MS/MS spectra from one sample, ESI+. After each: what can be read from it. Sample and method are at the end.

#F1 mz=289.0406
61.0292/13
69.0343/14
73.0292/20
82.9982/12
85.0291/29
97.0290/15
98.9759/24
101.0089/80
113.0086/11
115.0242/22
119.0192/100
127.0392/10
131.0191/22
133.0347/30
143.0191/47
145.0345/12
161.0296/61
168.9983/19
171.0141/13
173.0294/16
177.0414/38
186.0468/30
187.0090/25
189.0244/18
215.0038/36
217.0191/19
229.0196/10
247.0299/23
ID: Precursor loses C2H2O to 247.0299, C2H4O2 to 229.0196, C6H8O6 to 113.0086. Low-mass fragments fit 85.0291 C4H5O2+, 73.0292 C3H5O2+. CE 27.5.

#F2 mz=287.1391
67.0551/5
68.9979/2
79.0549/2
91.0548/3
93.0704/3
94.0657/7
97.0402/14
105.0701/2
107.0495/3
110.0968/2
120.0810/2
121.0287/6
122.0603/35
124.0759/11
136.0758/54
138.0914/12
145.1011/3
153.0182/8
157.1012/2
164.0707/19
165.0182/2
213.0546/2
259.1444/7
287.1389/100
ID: C16H19N2O3+; most likely C16H18N2O3 as [M+H]+. No structure assigned. Estimated probability 0.84. CE 27.5.
Peak assignments: 67.0551 C5H7+; 91.0548 C7H7+; 93.0704 C7H9+; 94.0657 C6H8N+; 97.0402 C4H5N2O+; 107.0495 C7H7O+; 121.0287 C7H5O2+; 122.0603 C7H8NO+; 124.0759 C7H10NO+; 136.0758 C8H10NO+; 138.0914 C8H12NO+; 145.1011 C11H13+; 164.0707 C9H10NO2+; 213.0546 C13H9O3+ (C3H10N2 lost); 259.1444 C15H19N2O2+ (CO lost); 287.1389 C16H19N2O3+ (precursor)

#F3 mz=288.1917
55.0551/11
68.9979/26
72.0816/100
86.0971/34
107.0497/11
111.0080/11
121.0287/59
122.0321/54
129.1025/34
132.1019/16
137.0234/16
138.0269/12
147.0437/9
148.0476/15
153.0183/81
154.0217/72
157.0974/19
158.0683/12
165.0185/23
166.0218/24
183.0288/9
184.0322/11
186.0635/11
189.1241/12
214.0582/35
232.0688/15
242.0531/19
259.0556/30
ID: Tentative composition C13H26N3O4+. This spectrum alone may not be enough to confirm it. Estimated probability 0.64. CE 27.5.
Peak assignments: 55.0551 C4H7+; 68.9979 C3HO2+; 72.0816 C4H10N+; 86.0971 C5H12N+; 107.0497 C7H7O+; 111.0080 C5H3O3+; 121.0287 C7H5O2+; 129.1025 C6H13N2O+; 132.1019 C6H14NO2+; 137.0234 C7H5O3+; 147.0437 C9H7O2+; 153.0183 C7H5O4+; 157.0974 C7H13N2O2+; 186.0635 C7H10N2O4+•; 189.1241 C8H17N2O3+ (C5H9NO lost)

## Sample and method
Species named by the depositors: Bletilla striata
Instrument: Q Exactive
Data set: Reference metabolome of Bletilla striata, several tissues, redundant spectra removed
